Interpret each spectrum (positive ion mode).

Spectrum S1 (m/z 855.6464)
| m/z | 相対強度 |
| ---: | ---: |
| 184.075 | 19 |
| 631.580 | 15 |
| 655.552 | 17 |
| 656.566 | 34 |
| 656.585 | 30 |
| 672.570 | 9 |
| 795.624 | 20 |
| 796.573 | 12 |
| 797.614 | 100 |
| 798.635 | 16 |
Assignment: Neutral losses: C3H9N to 796.573, C2H4O2 to 795.624. Eluted at 7.3 min.

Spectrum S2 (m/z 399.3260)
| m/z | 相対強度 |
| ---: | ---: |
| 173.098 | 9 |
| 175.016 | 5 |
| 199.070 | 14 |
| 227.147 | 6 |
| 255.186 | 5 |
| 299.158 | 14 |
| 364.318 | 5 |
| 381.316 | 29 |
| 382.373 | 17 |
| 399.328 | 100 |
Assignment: Composition C27H43O2+; not identified further. Eluted at 4.7 min.

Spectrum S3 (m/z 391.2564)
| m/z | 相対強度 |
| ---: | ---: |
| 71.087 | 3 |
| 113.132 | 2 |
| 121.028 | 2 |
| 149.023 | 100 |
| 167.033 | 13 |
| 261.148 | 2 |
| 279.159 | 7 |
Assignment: Formula candidates: C22H35N2O4+ 0.15. Eluted at 4.5 min.

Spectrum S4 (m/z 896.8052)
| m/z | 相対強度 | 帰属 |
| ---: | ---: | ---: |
| 523.502 | 15 |  |
| 549.524 | 100 | C36H69O3+ |
| 575.540 | 20 | C38H71O3+ |
| 597.520 | 13 | C40H69O3+ |
| 611.536 | 13 | C41H71O3+ |
| 616.643 | 13 | C42H82NO+ |
| 623.529 | 14 | C41H69NO3+• |
| 637.551 | 15 | C43H73O3+ |
| 651.536 | 14 |  |
| 879.778 | 59 | C58H103O5+ (NH3 lost) |
Assignment: Likely formula C58H102O5 ([M+NH4]+, ion C58H106NO5+). Likely class: Glycerolipids. Confidence 0.89. Eluted at 10.6 min.

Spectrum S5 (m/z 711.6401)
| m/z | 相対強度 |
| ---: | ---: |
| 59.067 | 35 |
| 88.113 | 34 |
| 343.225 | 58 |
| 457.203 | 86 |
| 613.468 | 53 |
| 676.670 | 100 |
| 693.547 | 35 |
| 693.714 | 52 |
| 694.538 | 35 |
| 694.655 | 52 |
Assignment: Low-mass fragments fit 88.113 C5H14N+. Eluted at 9.7 min.

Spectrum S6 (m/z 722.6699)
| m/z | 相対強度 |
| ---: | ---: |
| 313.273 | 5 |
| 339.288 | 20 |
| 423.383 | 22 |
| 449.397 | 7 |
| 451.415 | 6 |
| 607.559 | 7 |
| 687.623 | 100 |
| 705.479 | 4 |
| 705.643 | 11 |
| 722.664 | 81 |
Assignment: Composition C45H88NO5+; not identified further. Eluted at 9.3 min.

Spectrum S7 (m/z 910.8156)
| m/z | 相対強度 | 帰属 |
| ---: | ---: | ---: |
| 268.298 | 3 |  |
| 339.289 | 6 | C21H39O3+ |
| 341.305 | 3 |  |
| 565.558 | 6 |  |
| 579.536 | 6 | C37H71O4+ |
| 580.538 | 12 |  |
| 625.518 | 100 | C41H69O4+ |
| 627.536 | 34 | C41H71O4+ |
| 653.549 | 50 | C43H73O4+ |
| 893.798 | 6 | C59H105O5+ (NH3 lost) |
Assignment: Best ion formula, uncertain: C59H108NO5+. Eluted at 10.9 min.

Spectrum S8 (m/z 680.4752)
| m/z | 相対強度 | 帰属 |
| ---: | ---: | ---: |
| 439.201 | 6 | C26H32O4P+ |
| 495.263 | 23 | C30H40O4P+ |
| 551.329 | 23 | C34H48O4P+ |
| 565.528 | 5 |  |
| 607.388 | 26 | C38H56O4P+ (C4H11N lost) |
| 607.417 | 5 |  |
| 663.453 | 100 | C42H64O4P+ (NH3 lost) |
| 663.654 | 4 |  |
| 663.693 | 7 |  |
| 680.485 | 30 | C42H67NO4P+ (precursor) |
Assignment: [M+NH4]+ of C42H63O4P; probably Tris(2,4-di-tert-butylphenyl)phosphate, CC(C)(C)c1ccc(OP(=O)(Oc2ccc(C(C)(C)C)cc2C(C)(C)C)Oc2ccc(C(C)(C)C)cc2C(C)(C)C)c(C(C)(C)C)c1 or a near isomer. Likely class: Organic phosphoric acids and derivatives. Confidence 0.77. Eluted at 10.3 min.
Candidates for C42H63O4P [M+NH4]+, with the chance of each: Tris(2,4-di-tert-butylphenyl)phosphate, CC(C)(C)c1ccc(OP(=O)(Oc2ccc(C(C)(C)C)cc2C(C)(C)C)Oc2ccc(C(C)(C)C)cc2C(C)(C)C)c(C(C)(C)C)c1 (0.36); tris(3,5-ditert-butylphenyl) phosphate, CC(C)(C)c1cc(OP(=O)(Oc2cc(C(C)(C)C)cc(C(C)(C)C)c2)Oc2cc(C(C)(C)C)cc(C(C)(C)C)c2)cc(C(C)(C)C)c1 (0.04); other (0.60)

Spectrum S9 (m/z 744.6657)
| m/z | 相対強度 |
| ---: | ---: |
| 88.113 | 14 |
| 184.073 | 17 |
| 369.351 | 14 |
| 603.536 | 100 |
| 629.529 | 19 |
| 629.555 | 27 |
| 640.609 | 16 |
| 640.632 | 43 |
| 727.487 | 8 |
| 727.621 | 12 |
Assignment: Low-mass fragments fit 88.113 C5H14N+. Eluted at 9.2 min.

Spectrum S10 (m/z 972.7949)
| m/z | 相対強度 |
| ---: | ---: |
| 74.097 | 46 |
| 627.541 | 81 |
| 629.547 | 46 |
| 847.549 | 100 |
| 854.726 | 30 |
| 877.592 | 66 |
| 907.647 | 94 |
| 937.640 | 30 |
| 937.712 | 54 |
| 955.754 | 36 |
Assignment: Best ion formula, uncertain: C63H106NO6+. Eluted at 10.4 min.

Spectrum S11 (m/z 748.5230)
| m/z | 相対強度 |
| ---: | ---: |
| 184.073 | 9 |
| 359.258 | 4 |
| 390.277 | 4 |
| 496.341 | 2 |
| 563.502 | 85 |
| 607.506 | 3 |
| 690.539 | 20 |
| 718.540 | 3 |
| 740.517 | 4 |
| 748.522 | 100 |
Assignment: Formula candidates: C43H75NO7P+ 0.15. Eluted at 5.7 min.

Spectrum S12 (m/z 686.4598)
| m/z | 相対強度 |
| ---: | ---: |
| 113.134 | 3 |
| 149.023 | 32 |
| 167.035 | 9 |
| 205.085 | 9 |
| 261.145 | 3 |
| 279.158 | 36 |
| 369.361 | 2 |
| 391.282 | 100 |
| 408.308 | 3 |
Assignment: Formula candidates: C40H64NO8+ 0.12; C38H65NNaO8+ 0.10. Eluted at 10.4 min.

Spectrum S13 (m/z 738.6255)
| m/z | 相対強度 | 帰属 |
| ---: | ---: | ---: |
| 439.344 | 23 | C26H47O5+ |
| 465.357 | 100 | C28H49O5+ |
| 467.372 | 74 | C28H51O5+ |
| 493.386 | 18 | C30H53O5+ |
| 549.487 | 67 | C35H65O4+ |
| 563.508 | 10 |  |
| 577.517 | 42 | C37H69O4+ |
| 580.544 | 9 |  |
| 623.504 | 11 |  |
| 721.593 | 17 | C44H81O7+ (NH3 lost) |
Assignment: Best ion formula, uncertain: C44H84NO7+. Eluted at 8.0 min.

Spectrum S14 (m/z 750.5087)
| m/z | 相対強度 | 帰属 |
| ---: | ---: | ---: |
| 184.072 | 12 | C5H15NO4P+ |
| 359.255 | 8 | C23H35O3+ |
| 362.247 | 4 |  |
| 389.315 | 5 | C22H46O3P+ |
| 392.295 | 8 |  |
| 523.474 | 8 | C33H63O4+ |
| 565.521 | 13 |  |
| 577.511 | 5 |  |
| 578.523 | 84 |  |
| 609.485 | 100 |  |
Assignment: Composition C42H73NO8P+; not identified further. Likely class: Glycerophospholipids. Confidence 0.93. Eluted at 5.9 min.

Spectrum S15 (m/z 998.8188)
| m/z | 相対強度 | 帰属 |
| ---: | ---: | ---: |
| 102.129 | 7 |  |
| 612.898 | 4 |  |
| 613.891 | 7 |  |
| 613.916 | 3 |  |
| 651.541 | 5 |  |
| 653.557 | 12 |  |
| 697.518 | 5 | C47H69O4+ |
| 917.282 | 6 |  |
| 938.280 | 3 |  |
| 998.825 | 100 | C65H108NO6+ (precursor) |
Assignment: Best ion formula, uncertain: C65H108NO6+. Likely class: Glycerolipids. Confidence 0.88. Eluted at 10.4 min.

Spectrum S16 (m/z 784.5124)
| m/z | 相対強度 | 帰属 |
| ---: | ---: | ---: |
| 86.098 | 4 |  |
| 125.000 | 8 | C2H6O4P+ |
| 184.073 | 100 | C5H15NO4P+ |
| 496.338 | 2 |  |
| 522.355 | 3 |  |
| 601.513 | 3 |  |
| 782.083 | 14 |  |
Assignment: Tentatively the lipid PC 34:5;O2 (C42H74NO10P, [M+H]+). Confidence 0.61. Eluted at 6.3 min.

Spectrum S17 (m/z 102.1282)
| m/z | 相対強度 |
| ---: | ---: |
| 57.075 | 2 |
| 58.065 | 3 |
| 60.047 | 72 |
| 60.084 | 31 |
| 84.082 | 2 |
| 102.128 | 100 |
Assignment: Best ion formula, uncertain: C6H16N+. Eluted at 4.7 min.

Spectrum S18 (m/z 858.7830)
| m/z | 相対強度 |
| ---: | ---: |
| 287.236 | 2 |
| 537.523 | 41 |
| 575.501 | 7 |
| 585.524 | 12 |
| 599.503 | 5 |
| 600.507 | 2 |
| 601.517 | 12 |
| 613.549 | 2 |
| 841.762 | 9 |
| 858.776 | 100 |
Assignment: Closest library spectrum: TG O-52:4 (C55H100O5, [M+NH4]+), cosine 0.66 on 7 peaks; too weak to name it. Eluted at 10.7 min.

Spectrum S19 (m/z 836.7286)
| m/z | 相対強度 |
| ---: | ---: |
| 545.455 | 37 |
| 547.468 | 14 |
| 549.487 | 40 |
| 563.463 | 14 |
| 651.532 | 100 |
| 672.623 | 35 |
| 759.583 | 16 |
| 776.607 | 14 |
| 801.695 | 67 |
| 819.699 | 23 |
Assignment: Neutral losses: NH3 to 819.699, H2O + NH3 to 801.695. Eluted at 8.9 min.

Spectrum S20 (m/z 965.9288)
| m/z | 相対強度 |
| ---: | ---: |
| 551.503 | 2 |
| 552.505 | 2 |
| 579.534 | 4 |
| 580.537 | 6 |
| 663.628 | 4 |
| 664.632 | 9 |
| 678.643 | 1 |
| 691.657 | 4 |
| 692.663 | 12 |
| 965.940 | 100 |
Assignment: Best ion formula, uncertain: C61H122NO6+. Eluted at 11.8 min.

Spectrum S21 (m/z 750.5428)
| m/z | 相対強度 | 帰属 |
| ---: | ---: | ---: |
| 203.179 | 10 | C15H23+ |
| 361.272 | 93 | C23H37O3+ |
| 364.260 | 77 | C18H39NO4P+ |
| 387.288 | 96 | C25H39O3+ |
| 390.275 | 97 | C20H41NO4P+ |
| 484.282 | 21 | C25H43NO6P+ |
| 510.299 | 17 | C27H45NO6P+ |
| 609.522 | 100 |  |
| 732.533 | 20 | C43H75NO6P+ (H2O lost) |
| 750.542 | 80 | C43H77NO7P+ (precursor) |
Assignment: Composition C43H77NO7P+; not identified further. Confidence 0.99. Eluted at 6.7 min.

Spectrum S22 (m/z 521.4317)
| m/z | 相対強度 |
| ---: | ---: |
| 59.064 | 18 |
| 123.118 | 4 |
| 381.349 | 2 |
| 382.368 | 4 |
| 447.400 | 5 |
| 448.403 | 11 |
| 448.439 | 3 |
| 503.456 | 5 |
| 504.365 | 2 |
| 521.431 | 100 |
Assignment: Composition C31H57N2O4+; not identified further. Another ion of the same compound would help confirm this. Eluted at 5.0 min.

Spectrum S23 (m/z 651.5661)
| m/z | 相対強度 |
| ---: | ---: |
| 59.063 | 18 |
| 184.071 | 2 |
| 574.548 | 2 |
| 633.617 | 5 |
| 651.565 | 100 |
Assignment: Composition C42H76NaO3+; not identified further. Another ion of the same compound would help confirm this. Eluted at 7.5 min.

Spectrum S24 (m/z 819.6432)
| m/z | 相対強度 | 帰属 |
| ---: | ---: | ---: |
| 184.073 | 38 | C5H15NO4P+ |
| 185.078 | 5 |  |
| 678.554 | 7 |  |
| 760.585 | 11 | C45H81N2O5P+• |
| 761.586 | 100 | C46H82O6P+ (C2H6N2 lost) |
Assignment: Tentatively the lipid SM 43:6;O2 (C48H87N2O6P, [M+H]+). Confidence 0.66. Eluted at 6.6 min.

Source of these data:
Organism: Mus musculus
Study design: Macrophages from wild type and RAGE knockout mice were left untreated or exposed to BSA control, palmitate plus oleate, or conditioned media from adipocytes treated with BSA or palmitate plus oleate. The study examines how fatty acids and genotype affect macrophage lipid levels, with 4 replicates per group.
Genotype: wild type
Material: macrophages
Method: QTOF positive mode
Title: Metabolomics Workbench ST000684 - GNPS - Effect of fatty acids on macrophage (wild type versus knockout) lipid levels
